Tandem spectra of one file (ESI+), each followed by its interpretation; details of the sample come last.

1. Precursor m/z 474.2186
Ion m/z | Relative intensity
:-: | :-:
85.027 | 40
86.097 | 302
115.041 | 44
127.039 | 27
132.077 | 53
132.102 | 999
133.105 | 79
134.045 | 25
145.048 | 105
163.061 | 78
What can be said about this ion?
Low-mass fragments fit 132.102 C6H14NO2+, 86.097 C5H12N+. No formula scored well. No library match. Retention 22 s.

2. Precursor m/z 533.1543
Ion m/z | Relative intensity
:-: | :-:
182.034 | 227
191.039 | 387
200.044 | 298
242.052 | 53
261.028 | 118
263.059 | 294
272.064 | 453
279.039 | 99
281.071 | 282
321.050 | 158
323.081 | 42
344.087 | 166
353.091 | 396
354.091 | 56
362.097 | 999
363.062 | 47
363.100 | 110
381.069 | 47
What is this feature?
Mass differences fit C6H12O6 to 353.091. Ranked ion formulas (unconfirmed): C20H29N4O11S+ (score 0.10, explains 94%). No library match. Retention 24 s.

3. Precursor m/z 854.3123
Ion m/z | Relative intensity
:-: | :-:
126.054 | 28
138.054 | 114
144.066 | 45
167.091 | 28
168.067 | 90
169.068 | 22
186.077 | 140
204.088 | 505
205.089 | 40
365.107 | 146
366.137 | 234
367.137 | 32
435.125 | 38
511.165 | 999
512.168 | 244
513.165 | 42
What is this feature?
[M+H]+ of C32H55NO25; probably Glycan LNFP I, CC(=O)NC1C(OC2C(O)C(CO)OC(OC3C(CO)OC(O)C(O)C3O)C2O)OC(CO)C(O)C1OC1OC(CO)C(O)C(O)C1OC1OC(C)C(O)C(O)C1O or a near isomer. Class: Organooxygen compounds. This scan alone may not settle the call. Retention 32 s.
Chance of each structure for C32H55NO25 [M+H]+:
  CC(=O)NC1C(OC2C(CO)OC(OC3C(CO)OC(O)C(O)C3O)C(O)C2O)OC(CO)C(OC2OC(CO)C(O)C(O)C2O)C1OC1OC(C)C(O)C(O)C1O (0.05)
  Glycan LNFP III, CC(=O)NC1C(OC2C(O)C(CO)OC(OC3C(CO)OC(O)C(O)C3O)C2O)OC(CO)C(OC2OC(CO)C(O)C(O)C2O)C1OC1OC(C)C(O)C(O)C1O (0.05)
  Glycan LNFP I, CC(=O)NC1C(OC2C(O)C(CO)OC(OC3C(CO)OC(O)C(O)C3O)C2O)OC(CO)C(O)C1OC1OC(CO)C(O)C(O)C1OC1OC(C)C(O)C(O)C1O (0.04)
  Lacto-N-fucopentaose-2, CC(=O)NC1C(OC2C(O)C(CO)OC(OC(C(O)CO)C(O)C(O)C=O)C2O)OC(CO)C(OC2OC(C)C(O)C(O)C2O)C1OC1OC(CO)C(O)C(O)C1O (0.04)
  CC(=O)NC1C(OC2C(O)C(CO)OC(OC3C(CO)OC(O)C(O)C3O)C2O)OC(CO)C(OC2OC(C)C(O)C(O)C2O)C1OC1OC(CO)C(O)C(O)C1O (0.03)
  none of these (0.79)
Peak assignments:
  m/z 513.165 C16H33O18+
  m/z 511.165 C20H31O15+
  m/z 365.107 C14H21O11+
  m/z 204.088 C8H14NO5+
  m/z 186.077 C8H12NO4+
  m/z 144.066 C6H10NO3+
  m/z 138.054 C7H8NO2+

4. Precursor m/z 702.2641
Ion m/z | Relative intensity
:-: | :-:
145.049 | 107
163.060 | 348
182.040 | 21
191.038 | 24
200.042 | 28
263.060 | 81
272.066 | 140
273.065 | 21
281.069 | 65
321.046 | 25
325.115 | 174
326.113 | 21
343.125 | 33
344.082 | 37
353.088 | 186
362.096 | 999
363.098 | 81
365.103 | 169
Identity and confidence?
No formula scored well. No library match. Retention 38 s.

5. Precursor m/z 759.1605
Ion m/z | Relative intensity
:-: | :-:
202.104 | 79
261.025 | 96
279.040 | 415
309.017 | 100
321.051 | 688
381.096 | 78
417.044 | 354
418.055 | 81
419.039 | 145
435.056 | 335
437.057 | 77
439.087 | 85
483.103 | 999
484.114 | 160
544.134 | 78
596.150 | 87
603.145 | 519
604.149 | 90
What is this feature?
Mass differences fit C12H20O10 to 435.056. No formula scored well. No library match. Retention 40 s.

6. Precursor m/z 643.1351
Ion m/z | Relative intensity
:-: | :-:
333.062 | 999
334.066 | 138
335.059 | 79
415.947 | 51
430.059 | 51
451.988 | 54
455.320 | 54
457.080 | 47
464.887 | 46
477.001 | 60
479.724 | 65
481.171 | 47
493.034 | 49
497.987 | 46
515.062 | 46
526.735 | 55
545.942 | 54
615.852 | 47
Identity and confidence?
Ion formula C24H28N8NaO8S2+; adduct and structure open. This scan alone may not settle the call. Retention 233 s.

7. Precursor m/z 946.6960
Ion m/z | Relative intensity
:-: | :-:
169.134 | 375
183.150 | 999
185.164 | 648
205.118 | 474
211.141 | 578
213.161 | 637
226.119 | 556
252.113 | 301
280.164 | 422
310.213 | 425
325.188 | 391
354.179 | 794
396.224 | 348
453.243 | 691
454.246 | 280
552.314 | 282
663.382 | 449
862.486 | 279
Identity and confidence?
Low-mass fragments fit 169.134 C9H17N2O+. No formula scored well. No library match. Retention 278 s.

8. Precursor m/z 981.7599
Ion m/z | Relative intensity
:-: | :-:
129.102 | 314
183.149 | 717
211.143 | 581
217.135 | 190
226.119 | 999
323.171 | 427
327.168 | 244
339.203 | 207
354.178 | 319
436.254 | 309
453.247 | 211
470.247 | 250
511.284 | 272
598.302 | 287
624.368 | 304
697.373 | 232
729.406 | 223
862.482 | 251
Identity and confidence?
Low-mass fragments fit 129.102 C6H13N2O+. No formula scored well. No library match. Retention 299 s.

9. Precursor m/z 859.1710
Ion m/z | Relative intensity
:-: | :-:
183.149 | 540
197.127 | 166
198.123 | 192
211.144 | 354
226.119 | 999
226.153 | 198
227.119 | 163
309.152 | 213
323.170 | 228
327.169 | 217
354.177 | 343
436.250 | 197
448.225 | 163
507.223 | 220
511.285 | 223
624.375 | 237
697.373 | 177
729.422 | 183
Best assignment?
No formula scored well. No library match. Retention 299 s.

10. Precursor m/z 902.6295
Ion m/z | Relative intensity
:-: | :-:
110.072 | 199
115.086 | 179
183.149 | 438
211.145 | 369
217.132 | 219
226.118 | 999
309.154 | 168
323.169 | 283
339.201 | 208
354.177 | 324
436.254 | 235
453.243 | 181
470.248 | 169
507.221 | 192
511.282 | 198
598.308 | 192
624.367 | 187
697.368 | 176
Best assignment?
Low-mass fragments fit 115.086 C5H11N2O+. No formula scored well. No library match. Retention 302 s.

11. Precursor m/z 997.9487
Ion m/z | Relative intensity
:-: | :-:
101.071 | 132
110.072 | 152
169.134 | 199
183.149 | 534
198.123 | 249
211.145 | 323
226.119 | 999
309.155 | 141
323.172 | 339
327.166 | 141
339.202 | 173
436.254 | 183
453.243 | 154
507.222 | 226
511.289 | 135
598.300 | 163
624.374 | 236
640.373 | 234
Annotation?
Low-mass fragments fit 101.071 C4H9N2O+. No formula scored well. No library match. Retention 304 s.

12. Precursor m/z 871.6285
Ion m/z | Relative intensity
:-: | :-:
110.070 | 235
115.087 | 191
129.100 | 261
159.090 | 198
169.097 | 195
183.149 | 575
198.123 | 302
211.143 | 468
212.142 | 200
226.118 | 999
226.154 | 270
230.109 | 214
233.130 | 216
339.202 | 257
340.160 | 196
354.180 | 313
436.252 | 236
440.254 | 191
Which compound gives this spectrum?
Low-mass fragments fit 169.097 C8H13N2O2+, 115.087 C5H11N2O+. No formula scored well. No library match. Retention 305 s.

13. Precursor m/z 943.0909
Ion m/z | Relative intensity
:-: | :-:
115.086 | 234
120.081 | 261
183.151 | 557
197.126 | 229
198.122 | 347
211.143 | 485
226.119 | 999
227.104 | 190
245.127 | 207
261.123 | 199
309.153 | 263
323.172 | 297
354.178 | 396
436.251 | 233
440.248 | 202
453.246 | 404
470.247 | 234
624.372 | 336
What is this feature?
Low-mass fragments fit 120.081 C8H10N+, 115.086 C5H11N2O+. No formula scored well. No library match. Retention 306 s.

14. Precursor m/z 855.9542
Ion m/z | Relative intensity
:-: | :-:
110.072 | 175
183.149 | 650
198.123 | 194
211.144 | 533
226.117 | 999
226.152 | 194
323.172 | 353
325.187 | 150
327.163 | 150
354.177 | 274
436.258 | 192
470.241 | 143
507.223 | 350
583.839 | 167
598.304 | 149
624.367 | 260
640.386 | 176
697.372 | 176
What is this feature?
No formula scored well. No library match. Retention 308 s.

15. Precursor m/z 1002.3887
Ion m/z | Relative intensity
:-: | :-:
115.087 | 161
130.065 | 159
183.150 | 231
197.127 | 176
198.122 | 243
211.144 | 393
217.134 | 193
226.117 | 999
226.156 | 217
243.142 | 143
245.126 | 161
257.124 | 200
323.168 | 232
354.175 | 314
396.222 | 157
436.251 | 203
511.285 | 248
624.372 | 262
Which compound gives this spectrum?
Low-mass fragments fit 130.065 C9H8N+, 115.087 C5H11N2O+. No formula scored well. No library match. Retention 309 s.

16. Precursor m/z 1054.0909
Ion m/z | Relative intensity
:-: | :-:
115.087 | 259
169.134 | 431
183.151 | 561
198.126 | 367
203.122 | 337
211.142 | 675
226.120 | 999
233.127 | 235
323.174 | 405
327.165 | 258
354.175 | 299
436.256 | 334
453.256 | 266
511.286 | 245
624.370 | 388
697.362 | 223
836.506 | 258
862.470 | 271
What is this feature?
Low-mass fragments fit 115.087 C5H11N2O+. No formula scored well. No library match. Retention 311 s.

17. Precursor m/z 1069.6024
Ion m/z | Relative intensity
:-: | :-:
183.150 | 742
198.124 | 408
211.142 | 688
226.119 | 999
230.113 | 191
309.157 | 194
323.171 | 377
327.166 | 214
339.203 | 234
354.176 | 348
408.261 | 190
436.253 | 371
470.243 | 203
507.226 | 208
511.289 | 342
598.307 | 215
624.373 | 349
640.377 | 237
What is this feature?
No formula scored well. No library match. Retention 312 s.

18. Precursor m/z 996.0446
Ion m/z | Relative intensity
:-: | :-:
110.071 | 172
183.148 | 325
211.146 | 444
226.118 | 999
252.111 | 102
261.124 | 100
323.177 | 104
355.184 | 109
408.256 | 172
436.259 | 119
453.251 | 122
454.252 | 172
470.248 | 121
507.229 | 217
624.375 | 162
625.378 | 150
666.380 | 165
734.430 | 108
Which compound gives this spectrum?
Low-mass fragments fit 110.071 C5H8N3+. No formula scored well. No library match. Retention 321 s.

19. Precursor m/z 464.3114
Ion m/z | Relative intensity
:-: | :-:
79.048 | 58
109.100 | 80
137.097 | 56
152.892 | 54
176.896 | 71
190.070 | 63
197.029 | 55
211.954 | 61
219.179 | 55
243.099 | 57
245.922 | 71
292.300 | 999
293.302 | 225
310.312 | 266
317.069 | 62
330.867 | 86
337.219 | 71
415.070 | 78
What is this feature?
Tentatively the lipid LPE O-18:2 (C23H46NO6P, [M+H]+). This scan alone may not settle the call. Retention 408 s.
Peak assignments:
  m/z 292.300 C20H38N+
  m/z 243.099 C8H20O6P+
  m/z 137.097 C9H13O+
  m/z 109.100 C8H13+

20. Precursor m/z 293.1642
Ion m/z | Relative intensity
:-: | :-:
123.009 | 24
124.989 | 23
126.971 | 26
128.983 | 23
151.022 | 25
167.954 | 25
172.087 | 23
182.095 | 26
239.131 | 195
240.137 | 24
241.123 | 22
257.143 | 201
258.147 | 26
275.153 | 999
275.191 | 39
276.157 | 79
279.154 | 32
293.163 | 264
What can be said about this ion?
Mass differences fit H2O to 275.153, 2 H2O to 257.143. No formula scored well. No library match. Retention 417 s.

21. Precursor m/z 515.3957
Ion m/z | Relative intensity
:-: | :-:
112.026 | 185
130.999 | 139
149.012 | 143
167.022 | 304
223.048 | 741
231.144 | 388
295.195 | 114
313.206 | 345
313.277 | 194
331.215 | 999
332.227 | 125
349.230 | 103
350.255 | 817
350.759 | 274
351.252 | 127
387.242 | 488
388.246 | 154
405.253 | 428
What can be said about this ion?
No formula scored well. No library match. Retention 477 s.

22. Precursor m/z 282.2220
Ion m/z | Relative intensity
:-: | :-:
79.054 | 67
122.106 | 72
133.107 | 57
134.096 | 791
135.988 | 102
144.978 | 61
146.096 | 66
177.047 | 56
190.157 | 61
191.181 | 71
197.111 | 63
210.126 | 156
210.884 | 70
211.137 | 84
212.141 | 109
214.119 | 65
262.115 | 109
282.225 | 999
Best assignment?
Low-mass fragments fit 146.096 C10H12N+, 134.096 C9H12N+, 79.054 C6H7+. Ranked ion formulas (unconfirmed): C20H28N+ (score 0.11, explains 23%). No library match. Retention 500 s.

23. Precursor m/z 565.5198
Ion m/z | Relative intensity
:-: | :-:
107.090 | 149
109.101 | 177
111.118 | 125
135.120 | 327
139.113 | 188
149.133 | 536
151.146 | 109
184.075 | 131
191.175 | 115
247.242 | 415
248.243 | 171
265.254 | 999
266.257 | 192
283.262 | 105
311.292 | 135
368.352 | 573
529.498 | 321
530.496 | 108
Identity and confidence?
Ion formula C36H69O4+; adduct and structure open. This scan alone may not settle the call. Retention 511 s.

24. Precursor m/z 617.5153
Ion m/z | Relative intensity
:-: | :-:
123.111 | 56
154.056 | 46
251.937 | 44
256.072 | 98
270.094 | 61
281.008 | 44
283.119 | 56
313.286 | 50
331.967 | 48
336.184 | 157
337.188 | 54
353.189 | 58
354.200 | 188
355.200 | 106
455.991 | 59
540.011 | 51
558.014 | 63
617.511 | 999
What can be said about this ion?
Tentative composition C37H70NaO5+. This scan alone may not settle the call. Retention 514 s.

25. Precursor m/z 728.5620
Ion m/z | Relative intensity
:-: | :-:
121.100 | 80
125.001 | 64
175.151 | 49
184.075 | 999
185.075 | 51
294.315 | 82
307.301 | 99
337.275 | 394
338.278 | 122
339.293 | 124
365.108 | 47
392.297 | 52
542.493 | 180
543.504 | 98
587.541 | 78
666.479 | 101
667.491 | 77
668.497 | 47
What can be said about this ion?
Tentative composition C41H79NO7P+. Class: Glycerophospholipids. This scan alone may not settle the call. Retention 533 s.
Peak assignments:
  m/z 587.541 C39H71O3+
  m/z 542.493 C36H64NO2+
  m/z 392.297 C27H38NO+
  m/z 339.293 C24H37N+•
  m/z 337.275 C21H37O3+
  m/z 307.301 C21H39O+
  m/z 294.315 C20H40N+
  m/z 184.075 C12H10NO+
  m/z 125.001 C2H6O4P+
  m/z 121.100 C9H13+

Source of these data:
Organism: Homo sapiens
MS platform: maXis
Method: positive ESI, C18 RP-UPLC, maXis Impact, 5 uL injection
Clinical group: healthy
Material: breast milk
Extract: methanol-water (4:1)
Keywords: breast milk, GNPS, SEED CMI
MassIVE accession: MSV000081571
